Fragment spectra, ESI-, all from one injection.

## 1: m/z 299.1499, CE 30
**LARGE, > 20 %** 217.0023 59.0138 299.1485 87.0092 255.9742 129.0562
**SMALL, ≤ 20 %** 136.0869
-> Ion formula C15H23O6-; adduct and structure open. Another ion of the same compound would help confirm this. The spectrum may be mixed. Observed at 17.9 min.
Peaks:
299.1485 = C15H23O6- (precursor)
129.0562 = C6H9O3- loss of C9H14O3
87.0092 = C3H3O3-
59.0138 = C2H3O2-

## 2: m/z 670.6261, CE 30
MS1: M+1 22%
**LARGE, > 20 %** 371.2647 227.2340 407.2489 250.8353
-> Best ion formula, uncertain: C41H82NO5-. What was isolated is the M+2 isotope of that ion. Observed at 17.9 min.

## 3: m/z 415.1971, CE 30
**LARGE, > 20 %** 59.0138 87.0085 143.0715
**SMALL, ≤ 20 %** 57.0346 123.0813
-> Best ion formula, uncertain: C20H31O9-. The spectrum may be mixed. Observed at 17.9 min.
Peaks:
143.0715 = C7H11O3-
123.0813 = C8H11O-
87.0085 = C3H3O3-
59.0138 = C2H3O2-
57.0346 = C3H5O-

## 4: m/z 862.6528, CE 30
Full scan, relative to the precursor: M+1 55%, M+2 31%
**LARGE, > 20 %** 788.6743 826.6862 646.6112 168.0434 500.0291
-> Ion formula C47H93NO10P-; adduct and structure open. A better scan would help confirm this. Observed at 17.9 min.

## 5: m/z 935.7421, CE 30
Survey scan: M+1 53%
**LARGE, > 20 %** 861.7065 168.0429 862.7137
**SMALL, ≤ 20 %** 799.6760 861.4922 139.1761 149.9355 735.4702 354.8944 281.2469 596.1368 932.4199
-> Best ion formula, uncertain: C51H104N2O10P-. Observed at 17.9 min.
Peaks:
861.7065 = C48H98N2O8P- loss of C3H6O2
168.0429 = C4H11NO4P-

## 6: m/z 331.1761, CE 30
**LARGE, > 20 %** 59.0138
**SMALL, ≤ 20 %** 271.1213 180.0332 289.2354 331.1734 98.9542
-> Ion formula C16H27O7-; adduct and structure open. A better scan would help confirm this. The spectrum may be mixed. Observed at 17.9 min.
Peaks:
331.1734 = C16H27O7- (precursor)
59.0138 = C2H3O2-

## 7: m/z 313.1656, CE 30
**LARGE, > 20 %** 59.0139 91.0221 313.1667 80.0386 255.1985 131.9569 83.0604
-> Best ion formula, uncertain: C16H25O6-. A better scan would help confirm this. The spectrum may be mixed. Observed at 17.9 min.

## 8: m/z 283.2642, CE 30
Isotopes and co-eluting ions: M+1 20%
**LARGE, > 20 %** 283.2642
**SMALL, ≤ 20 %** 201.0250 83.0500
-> Best ion formula, uncertain: C18H35O2-. A better scan would help confirm this. Observed at 17.9 min.

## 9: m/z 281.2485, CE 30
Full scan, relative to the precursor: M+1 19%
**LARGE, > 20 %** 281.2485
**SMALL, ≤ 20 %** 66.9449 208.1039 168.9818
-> Best ion formula, uncertain: C18H33O2-. A better scan would help confirm this. Observed at 17.9 min.

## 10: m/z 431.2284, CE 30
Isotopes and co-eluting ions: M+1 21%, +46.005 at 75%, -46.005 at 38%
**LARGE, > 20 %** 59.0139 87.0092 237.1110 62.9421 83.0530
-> Best ion formula, uncertain: C21H35O9-. Observed at 17.9 min.
Peaks:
87.0092 = C3H3O3-
59.0139 = C2H3O2-

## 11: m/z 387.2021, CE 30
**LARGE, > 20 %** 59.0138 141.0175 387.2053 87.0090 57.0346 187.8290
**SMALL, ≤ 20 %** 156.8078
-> Best ion formula, uncertain: C19H31O8-. The spectrum may be mixed. Observed at 17.9 min.
Peaks:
387.2053 = C19H31O8- (precursor)
87.0090 = C3H3O3-
59.0138 = C2H3O2-
57.0346 = C3H5O-

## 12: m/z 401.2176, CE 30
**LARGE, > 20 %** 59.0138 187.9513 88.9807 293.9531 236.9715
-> Best ion formula, uncertain: C20H33O8-. The spectrum may be mixed. Observed at 17.9 min.
Peaks:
59.0138 = C2H3O2-

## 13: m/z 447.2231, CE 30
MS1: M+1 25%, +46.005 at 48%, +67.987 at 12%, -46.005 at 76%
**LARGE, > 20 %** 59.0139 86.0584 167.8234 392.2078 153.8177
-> Best ion formula, uncertain: C21H35O10-. A better scan would help confirm this. Observed at 17.9 min.

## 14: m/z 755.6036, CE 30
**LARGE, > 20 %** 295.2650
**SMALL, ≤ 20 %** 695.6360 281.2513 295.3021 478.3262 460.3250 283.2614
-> Best ion formula, uncertain: C44H83O9-. The spectrum may be mixed. Observed at 17.9 min.
Peaks:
295.2650 = C19H35O2-

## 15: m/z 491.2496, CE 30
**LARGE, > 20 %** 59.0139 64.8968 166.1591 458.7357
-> Best ion formula, uncertain: C23H39O11-. Another ion of the same compound would help confirm this. Much of the strong signal is not assigned to this ion. The spectrum may be mixed. Observed at 17.9 min.

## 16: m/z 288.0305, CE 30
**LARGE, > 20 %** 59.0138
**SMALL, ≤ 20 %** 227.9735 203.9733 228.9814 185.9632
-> Ranked ion formulas (unconfirmed): C11H12Cl2N3O2- (score 0.38, explains 94%). The spectrum may be mixed. Observed at 18.0 min.

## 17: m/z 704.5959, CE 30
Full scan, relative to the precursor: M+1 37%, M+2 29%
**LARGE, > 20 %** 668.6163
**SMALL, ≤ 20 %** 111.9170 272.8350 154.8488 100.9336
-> Ion formula C41H83ClNO5-; adduct and structure open. Another ion of the same compound would help confirm this. Observed at 18.0 min.

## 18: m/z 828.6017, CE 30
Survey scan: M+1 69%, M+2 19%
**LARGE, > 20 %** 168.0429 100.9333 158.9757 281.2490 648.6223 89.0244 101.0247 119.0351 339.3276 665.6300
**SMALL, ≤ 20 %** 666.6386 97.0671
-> Unknown. Observed at 18.0 min.

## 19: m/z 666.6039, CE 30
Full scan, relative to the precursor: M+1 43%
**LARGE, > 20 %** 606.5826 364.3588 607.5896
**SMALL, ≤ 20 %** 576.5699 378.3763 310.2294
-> Ion C41H80NO5-, likely [M+CH3COO]- of C39H77NO3; structure open. Class: Sphingolipids. Observed at 18.0 min.
Peaks:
606.5826 = C39H76NO3- loss of C2H4O2
364.3588 = C24H46NO-

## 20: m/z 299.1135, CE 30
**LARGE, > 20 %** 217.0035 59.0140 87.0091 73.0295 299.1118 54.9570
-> Best ion formula, uncertain: C14H19O7-. A better scan would help confirm this. The spectrum may be mixed. Observed at 18.0 min.
Peaks:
299.1118 = C14H19O7- (precursor)
87.0091 = C3H3O3-
73.0295 = C3H5O2-
59.0140 = C2H3O2-

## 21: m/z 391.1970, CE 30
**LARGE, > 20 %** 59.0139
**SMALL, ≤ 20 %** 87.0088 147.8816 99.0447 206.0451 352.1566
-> Best ion formula, uncertain: C18H31O9-. The spectrum may be mixed. Observed at 18.0 min.
Peaks:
99.0447 = C5H7O2-
87.0088 = C3H3O3-
59.0139 = C2H3O2-

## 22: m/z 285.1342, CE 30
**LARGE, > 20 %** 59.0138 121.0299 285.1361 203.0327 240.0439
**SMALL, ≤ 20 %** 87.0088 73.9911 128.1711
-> Best ion formula, uncertain: C14H21O6-. The spectrum may be mixed. Observed at 18.0 min.
Peaks:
285.1361 = C14H21O6- (precursor)
121.0299 = C7H5O2- loss of C7H16O4
87.0088 = C3H3O3- loss of C11H18O3
59.0138 = C2H3O2-

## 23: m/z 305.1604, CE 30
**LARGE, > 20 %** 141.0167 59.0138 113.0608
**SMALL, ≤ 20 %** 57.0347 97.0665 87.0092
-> Best ion formula, uncertain: C14H25O7-. A better scan would help confirm this. The spectrum may be mixed. Observed at 18.0 min.
Peaks:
113.0608 = C6H9O2- loss of C8H16O5
97.0665 = C6H9O-
87.0092 = C3H3O3-
59.0138 = C2H3O2-
57.0347 = C3H5O-

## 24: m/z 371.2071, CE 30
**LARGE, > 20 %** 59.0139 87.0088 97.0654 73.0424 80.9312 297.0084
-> Best ion formula, uncertain: C19H31O7-. The spectrum may be mixed. Observed at 18.0 min.
Peaks:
97.0654 = C6H9O-
87.0088 = C3H3O3-
59.0139 = C2H3O2-

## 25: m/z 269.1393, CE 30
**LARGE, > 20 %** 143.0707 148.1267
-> Best ion formula, uncertain: C14H21O5-. A better scan would help confirm this. The spectrum may be mixed. Observed at 18.0 min.
Peaks:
148.1267 = C11H16-•
143.0707 = C7H11O3- loss of C7H10O2

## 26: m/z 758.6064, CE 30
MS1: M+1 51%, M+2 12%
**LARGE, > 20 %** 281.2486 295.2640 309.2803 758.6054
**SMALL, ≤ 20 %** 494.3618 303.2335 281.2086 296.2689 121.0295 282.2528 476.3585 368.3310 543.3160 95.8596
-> Probably PE O-38:1, C43H86NO7P, as [M-H]-. Observed at 18.0 min.
Peaks:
758.6054 = C43H85NO7P- (precursor)
494.3618 = C25H53NO6P-
309.2803 = C20H37O2-
303.2335 = C20H31O2-
295.2640 = C19H35O2-
281.2486 = C18H33O2-

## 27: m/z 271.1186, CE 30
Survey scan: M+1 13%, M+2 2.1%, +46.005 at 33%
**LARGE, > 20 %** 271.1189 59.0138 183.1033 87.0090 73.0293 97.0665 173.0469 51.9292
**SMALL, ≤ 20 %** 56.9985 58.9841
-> Ion formula C13H19O6-; adduct and structure open. A better scan would help confirm this. Observed at 18.0 min.
Peaks:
271.1189 = C13H19O6- (precursor)
183.1033 = C10H15O3- loss of C3H4O3
97.0665 = C6H9O- loss of C7H10O5
87.0090 = C3H3O3- loss of C10H16O3
73.0293 = C3H5O2- loss of C10H14O4
59.0138 = C2H3O2-
56.9985 = C2HO2-

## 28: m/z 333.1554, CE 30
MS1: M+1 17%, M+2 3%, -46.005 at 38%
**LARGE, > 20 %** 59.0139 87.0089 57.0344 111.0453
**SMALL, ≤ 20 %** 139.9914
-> Best ion formula, uncertain: C15H25O8-. Observed at 18.0 min.
Peaks:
111.0453 = C6H7O2-
87.0089 = C3H3O3-
59.0139 = C2H3O2-
57.0344 = C3H5O-

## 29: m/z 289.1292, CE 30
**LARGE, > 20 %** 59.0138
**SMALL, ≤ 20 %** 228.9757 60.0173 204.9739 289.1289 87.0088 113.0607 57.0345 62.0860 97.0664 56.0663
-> Best ion formula, uncertain: C13H21O7-. A better scan would help confirm this. The spectrum may be mixed. Observed at 18.0 min.
Peaks:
289.1289 = C13H21O7- (precursor)
113.0607 = C6H9O2- loss of C7H12O5
97.0664 = C6H9O- loss of C7H12O6
87.0088 = C3H3O3-
59.0138 = C2H3O2-
57.0345 = C3H5O-

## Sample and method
Organism or sample type: Caenorhabditis elegans
Acquired on: Thermo Orbitrap ID-X Tribrid
Study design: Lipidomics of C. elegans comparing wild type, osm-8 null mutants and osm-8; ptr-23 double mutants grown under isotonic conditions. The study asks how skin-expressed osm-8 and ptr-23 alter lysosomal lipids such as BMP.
Sample: medium: NGM plates with OP50, 51 mM NaCl; time: day 1 adult; material: whole worms (day 1 adults); method: negative mode lipidomics, C18; genotype: osm-8(dr170) ptr-23(dr180) double mutant
Title: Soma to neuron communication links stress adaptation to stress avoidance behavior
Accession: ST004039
